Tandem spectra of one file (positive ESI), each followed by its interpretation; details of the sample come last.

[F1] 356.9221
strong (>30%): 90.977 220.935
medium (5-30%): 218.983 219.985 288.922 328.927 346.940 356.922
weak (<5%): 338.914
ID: Likely inorganic or metal-containing ion. tR 33 s.

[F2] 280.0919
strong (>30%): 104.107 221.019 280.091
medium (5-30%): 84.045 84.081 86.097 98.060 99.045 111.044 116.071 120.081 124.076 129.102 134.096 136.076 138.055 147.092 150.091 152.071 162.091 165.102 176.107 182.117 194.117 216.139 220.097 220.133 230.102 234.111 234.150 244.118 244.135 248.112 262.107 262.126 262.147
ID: Tentatively Glycero-3-phosphocholine, C[N+](C)(C)CCOP(=O)([O-])OCC(O)CO (C8H20NO6P, [M+Na]+). Likely class: Glycerophospholipids. tR 36 s.
Candidates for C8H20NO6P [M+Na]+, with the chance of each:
  0.61 Glycero-3-phosphocholine, C[N+](C)(C)CCOP(=O)([O-])OCC(O)CO
  0.11 beta-glycerylphosphocholine, C[N+](C)(C)CCOP(=O)([O-])OC(CO)CO
  0.28 other
Peak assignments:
  280.091 C8H20NNaO6P+ (precursor)
  221.019 C5H11NaO6P+ (loss of C3H9N)
  152.071 C8H10NO2+
  138.055 C7H8NO2+
  136.076 C8H10NO+
  124.076 C7H10NO+
  120.081 C8H10N+
  116.071 C5H10NO2+
  111.044 C6H7O2+
  104.107 C5H14NO+
  99.045 C5H7O2+
  98.060 C5H8NO+
  86.097 C5H12N+
  84.081 C5H10N+
  84.045 C4H6NO+

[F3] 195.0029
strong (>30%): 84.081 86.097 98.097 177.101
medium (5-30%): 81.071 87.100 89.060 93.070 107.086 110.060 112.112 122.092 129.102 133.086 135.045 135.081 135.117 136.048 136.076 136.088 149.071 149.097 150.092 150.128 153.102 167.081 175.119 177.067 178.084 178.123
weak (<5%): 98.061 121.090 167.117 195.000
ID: Unassigned. tR 37 s.

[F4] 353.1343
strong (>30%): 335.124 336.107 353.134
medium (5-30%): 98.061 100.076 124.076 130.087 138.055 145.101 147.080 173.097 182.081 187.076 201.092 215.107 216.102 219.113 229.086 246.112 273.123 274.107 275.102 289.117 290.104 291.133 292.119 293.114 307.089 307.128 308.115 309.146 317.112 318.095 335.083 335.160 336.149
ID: Best ion formula, uncertain: C16H21N2O7+. tR 41 s.
Peak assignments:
  353.134 C16H21N2O7+ (precursor)
  335.124 C16H19N2O6+ (loss of H2O)
  309.146 C15H21N2O5+ (loss of CO2)
  308.115 C15H18NO6+ (loss of CH3NO)
  293.114 C14H17N2O5+ (loss of C2H4O2)
  292.119 C15H18NO5+ (loss of CH3NO2)
  290.104 C15H16NO5+ (loss of CH5NO2)
  289.117 C12H19NO7+•
  275.102 C11H17NO7+•
  274.107 C15H16NO4+ (loss of CH5NO3)
  246.112 C14H16NO3+
  229.086 C14H13O3+
  219.113 C12H15N2O2+
  216.102 C13H14NO2+
  215.107 C14H15O2+
  201.092 C13H13O2+
  187.076 C12H11O2+
  182.081 C9H12NO3+
  173.097 C12H13O+
  147.080 C10H11O+
  138.055 C7H8NO2+
  130.087 C6H12NO2+
  124.076 C7H10NO+
  100.076 C5H10NO+
  98.061 C5H8NO+

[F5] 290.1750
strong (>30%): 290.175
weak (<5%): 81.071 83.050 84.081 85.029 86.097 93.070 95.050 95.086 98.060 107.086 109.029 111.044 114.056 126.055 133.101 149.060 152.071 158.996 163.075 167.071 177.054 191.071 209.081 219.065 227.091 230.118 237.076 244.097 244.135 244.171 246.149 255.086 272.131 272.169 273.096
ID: Best ion formula, uncertain: C17H24NO3+. tR 42 s.
Peak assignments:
  290.175 C17H24NO3+ (precursor)
  246.149 C15H20NO2+ (loss of C2H4O)
  244.171 C16H22NO+ (loss of CH2O2)
  244.135 C15H18NO2+ (loss of C2H6O)
  230.118 C14H16NO2+ (loss of C3H8O)
  191.071 C11H11O3+ (loss of C6H13N)
  177.054 C10H9O3+
  167.071 C9H11O3+
  163.075 C10H11O2+
  152.071 C8H10NO2+
  149.060 C9H9O2+
  126.055 C6H8NO2+
  114.056 C5H8NO2+
  111.044 C6H7O2+
  109.029 C6H5O2+
  107.086 C8H11+
  98.060 C5H8NO+
  95.086 C7H11+
  95.050 C6H7O+
  93.070 C7H9+
  86.097 C5H12N+
  85.029 C4H5O2+
  84.081 C5H10N+
  83.050 C5H7O+
  81.071 C6H9+

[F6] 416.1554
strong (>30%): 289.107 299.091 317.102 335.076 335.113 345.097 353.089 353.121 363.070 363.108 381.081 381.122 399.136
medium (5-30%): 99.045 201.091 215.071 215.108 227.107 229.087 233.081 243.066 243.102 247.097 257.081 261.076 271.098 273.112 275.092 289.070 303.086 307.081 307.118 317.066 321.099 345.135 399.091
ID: C18H26NO10+; most likely C18H22O10 as [M+NH4]+. No structure assigned. tR 42 s.
Peak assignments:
  363.108 C18H19O8+ (loss of 2 H2O + NH3)
  345.097 C18H17O7+ (loss of H9NO3)
  335.113 C17H19O7+ (loss of CH7NO3)
  335.076 C16H15O8+ (loss of C2H11NO2)
  317.102 C17H17O6+ (loss of CH9NO4)
  317.066 C16H13O7+ (loss of C2H13NO3)
  307.118 C16H19O6+
  299.091 C17H15O5+
  289.107 C16H17O5+
  275.092 C15H15O5+
  273.112 C16H17O4+
  271.098 C16H15O4+
  257.081 C15H13O4+
  247.097 C14H15O4+
  243.102 C15H15O3+
  233.081 C13H13O4+
  227.107 C15H15O2+
  215.108 C14H15O2+
  215.071 C13H11O3+
  201.091 C13H13O2+
  99.045 C5H7O2+

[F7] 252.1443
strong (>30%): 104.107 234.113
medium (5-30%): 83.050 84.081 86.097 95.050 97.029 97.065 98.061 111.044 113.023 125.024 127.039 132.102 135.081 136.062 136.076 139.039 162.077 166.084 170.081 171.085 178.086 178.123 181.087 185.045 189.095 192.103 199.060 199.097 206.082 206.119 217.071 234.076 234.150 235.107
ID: Best ion formula, uncertain: C10H22NO6+. This scan alone may not settle the call. tR 44 s.

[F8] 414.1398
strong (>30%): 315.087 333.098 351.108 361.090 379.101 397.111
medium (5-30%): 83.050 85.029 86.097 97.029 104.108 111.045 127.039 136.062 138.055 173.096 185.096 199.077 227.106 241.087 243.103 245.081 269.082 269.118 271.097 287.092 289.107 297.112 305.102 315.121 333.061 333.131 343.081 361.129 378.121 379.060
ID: Ion formula C18H24NO10+; adduct and structure open. tR 45 s.
Peak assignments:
  351.108 C17H19O8+ (loss of CH5NO2)
  343.081 C18H15O7+ (loss of H9NO3)
  333.098 C17H17O7+ (loss of CH7NO3)
  333.061 C16H13O8+ (loss of C2H11NO2)
  315.087 C17H15O6+ (loss of CH9NO4)
  305.102 C16H17O6+
  287.092 C16H15O5+
  271.097 C16H15O4+
  269.118 C17H17O3+
  269.082 C16H13O4+
  245.081 C14H13O4+
  243.103 C15H15O3+
  241.087 C15H13O3+
  199.077 C13H11O2+
  185.096 C13H13O+
  173.096 C12H13O+
  127.039 C6H7O3+
  111.045 C6H7O2+
  97.029 C5H5O2+
  85.029 C4H5O2+
  83.050 C5H7O+

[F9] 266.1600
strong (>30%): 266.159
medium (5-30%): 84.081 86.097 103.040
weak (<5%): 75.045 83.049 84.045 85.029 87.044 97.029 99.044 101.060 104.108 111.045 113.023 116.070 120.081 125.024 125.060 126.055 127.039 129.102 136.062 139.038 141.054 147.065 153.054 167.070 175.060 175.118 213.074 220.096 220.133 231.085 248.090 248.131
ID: Ranked ion formulas (unconfirmed): C11H24NO6+ 0.58. If C11H24NO6+: fragments: 167.070 C9H11O3+, 153.054 C8H9O3+, 147.065 C6H11O4+, 141.054 C7H9O3+, 139.038 C7H7O3+, 127.039 C6H7O3+, 125.060 C7H9O2+, 125.024 C6H5O3+, 113.023 C5H5O3+, 111.045 C6H7O2+, 103.040 C4H7O3+, 101.060 C5H9O2+, 99.044 C5H7O2+, 97.029 C5H5O2+, 87.044 C4H7O2+, 85.029 C4H5O2+, 83.049 C5H7O+, 75.045 C3H7O2+. Neutral losses: C6H10O5 to 104.108, C6H12O6 to 86.097. tR 51 s.

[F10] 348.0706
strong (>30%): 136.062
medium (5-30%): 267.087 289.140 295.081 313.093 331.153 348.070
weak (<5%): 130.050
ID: Tentatively adenosine 5'-monophosphate, Nc1ncnc2c1ncn2C1OC(COP(=O)(O)O)C(O)C1O or a related isomer (C10H14N5O7P, [M+H]+). tR 52 s.
Candidates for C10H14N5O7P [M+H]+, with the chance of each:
  0.25 adenosine 5'-monophosphate, Nc1ncnc2c1ncn2C1OC(COP(=O)(O)O)C(O)C1O
  0.10 2'-Adenylic acid, Nc1ncnc2c1ncn2C1OC(CO)C(O)C1OP(=O)(O)O
  0.08 3'-AMP, Nc1ncnc2c1ncn2C1OC(CO)C(OP(=O)(O)O)C1O
  0.04 Alpha-adenosine monophosphate, Nc1ncnc2ncn(C3OC(COP(=O)(O)O)C(O)C3O)c12
  0.53 other
Peak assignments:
  348.070 C10H15N5O7P+ (precursor)
  136.062 C5H6N5+
  130.050 C5H8NO3+

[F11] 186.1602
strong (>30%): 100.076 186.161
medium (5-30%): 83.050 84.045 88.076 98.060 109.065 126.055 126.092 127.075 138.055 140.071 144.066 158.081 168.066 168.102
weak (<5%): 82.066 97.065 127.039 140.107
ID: C9H20N3O+; most likely C9H19N3O as [M+H]+. No structure assigned. tR 55 s.
Peak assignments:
  186.161 C9H20N3O+ (precursor)
  140.107 C8H14NO+ (loss of CH6N2)
  126.092 C7H12NO+ (loss of C2H8N2)
  100.076 C5H10NO+ (loss of C4H10N2)
  98.060 C5H8NO+ (loss of C4H12N2)
  97.065 C6H9O+ (loss of C3H11N3)
  88.076 C4H10NO+ (loss of C5H10N2)
  84.045 C4H6NO+
  83.050 C5H7O+
  82.066 C5H8N+

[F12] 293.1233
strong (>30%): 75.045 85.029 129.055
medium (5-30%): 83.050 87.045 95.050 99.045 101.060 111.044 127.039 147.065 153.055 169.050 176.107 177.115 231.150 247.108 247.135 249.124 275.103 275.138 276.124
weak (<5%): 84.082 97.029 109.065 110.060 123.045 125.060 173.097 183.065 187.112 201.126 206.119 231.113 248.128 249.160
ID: By mass alone: 147.065 C6H11O4+, 129.055 C6H9O3+, 127.039 C6H7O3+, 111.044 C6H7O2+, 101.060 C5H9O2+, 99.045 C5H7O2+, 95.050 C6H7O+, 87.045 C4H7O2+, 85.029 C4H5O2+, 83.050 C5H7O+. tR 59 s.

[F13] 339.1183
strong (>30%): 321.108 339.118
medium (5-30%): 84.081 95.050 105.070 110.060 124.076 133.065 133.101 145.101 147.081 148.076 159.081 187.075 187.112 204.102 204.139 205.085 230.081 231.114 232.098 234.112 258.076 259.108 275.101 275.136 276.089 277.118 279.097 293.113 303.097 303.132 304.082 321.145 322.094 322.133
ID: C15H19N2O7+; most likely C15H18N2O7 as [M+H]+. No structure assigned. tR 67 s.

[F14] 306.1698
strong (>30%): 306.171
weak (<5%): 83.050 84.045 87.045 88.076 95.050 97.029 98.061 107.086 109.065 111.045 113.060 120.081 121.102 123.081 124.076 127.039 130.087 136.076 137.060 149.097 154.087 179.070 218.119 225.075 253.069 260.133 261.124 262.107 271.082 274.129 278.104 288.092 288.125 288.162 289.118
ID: Best ion formula, uncertain: C17H24NO4+. tR 67 s.
Peak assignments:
  306.171 C17H24NO4+ (precursor)
  179.070 C10H11O3+
  154.087 C8H12NO2+
  149.097 C10H13O+
  137.060 C8H9O2+
  136.076 C8H10NO+
  130.087 C6H12NO2+
  127.039 C6H7O3+
  124.076 C7H10NO+
  123.081 C8H11O+
  120.081 C8H10N+
  113.060 C6H9O2+
  111.045 C6H7O2+
  109.065 C7H9O+
  107.086 C8H11+
  98.061 C5H8NO+
  97.029 C5H5O2+
  95.050 C6H7O+
  88.076 C4H10NO+
  87.045 C4H7O2+
  84.045 C4H6NO+
  83.050 C5H7O+

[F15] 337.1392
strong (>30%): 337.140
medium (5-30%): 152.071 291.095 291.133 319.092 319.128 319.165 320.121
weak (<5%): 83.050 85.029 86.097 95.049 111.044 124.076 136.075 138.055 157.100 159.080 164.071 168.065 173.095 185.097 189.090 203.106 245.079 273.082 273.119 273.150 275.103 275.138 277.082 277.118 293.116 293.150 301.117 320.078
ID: Best ion formula, uncertain: C16H21N2O6+. This scan alone may not settle the call. tR 68 s.

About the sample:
Source given for the study: environmental samples
MS platform: Q Exactive
Preparation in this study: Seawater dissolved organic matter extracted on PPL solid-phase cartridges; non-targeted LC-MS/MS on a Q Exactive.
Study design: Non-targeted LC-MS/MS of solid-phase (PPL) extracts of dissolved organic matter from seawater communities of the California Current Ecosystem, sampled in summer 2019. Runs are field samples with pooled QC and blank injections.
Extract: PPL solid-phase extraction
Setting: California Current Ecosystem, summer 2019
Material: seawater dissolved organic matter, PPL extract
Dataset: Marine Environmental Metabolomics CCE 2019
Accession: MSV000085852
